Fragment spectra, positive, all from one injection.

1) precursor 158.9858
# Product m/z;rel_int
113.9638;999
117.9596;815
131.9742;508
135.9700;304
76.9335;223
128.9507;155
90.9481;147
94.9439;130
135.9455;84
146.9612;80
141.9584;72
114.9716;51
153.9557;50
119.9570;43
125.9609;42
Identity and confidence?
Reads as inorganic or metal-containing ion. Eluted at 7.8 min.

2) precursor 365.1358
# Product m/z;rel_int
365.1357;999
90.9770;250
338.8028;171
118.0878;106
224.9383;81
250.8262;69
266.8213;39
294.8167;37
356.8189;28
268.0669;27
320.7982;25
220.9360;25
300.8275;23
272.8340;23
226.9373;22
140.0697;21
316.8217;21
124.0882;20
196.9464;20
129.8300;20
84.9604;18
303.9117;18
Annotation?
Composition C20H22NaO5+; not identified further. Another ion of the same compound would help confirm this. Eluted at 7.8 min.

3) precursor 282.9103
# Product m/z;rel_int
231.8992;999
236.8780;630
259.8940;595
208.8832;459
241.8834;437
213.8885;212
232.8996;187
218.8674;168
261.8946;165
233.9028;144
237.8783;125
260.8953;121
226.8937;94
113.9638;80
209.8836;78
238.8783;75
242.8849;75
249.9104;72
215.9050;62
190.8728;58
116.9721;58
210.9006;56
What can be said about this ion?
Reads as inorganic or metal-containing ion. Eluted at 7.8 min.

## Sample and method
Source given for the study: drinking fountain
Mass spectrometer: Q Exactive
Preparation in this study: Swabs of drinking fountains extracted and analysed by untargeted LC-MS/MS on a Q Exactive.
Setting: public drinking fountain
Material: drinking fountain swab
Data set: Wide MS Course Human Habitat Group 5
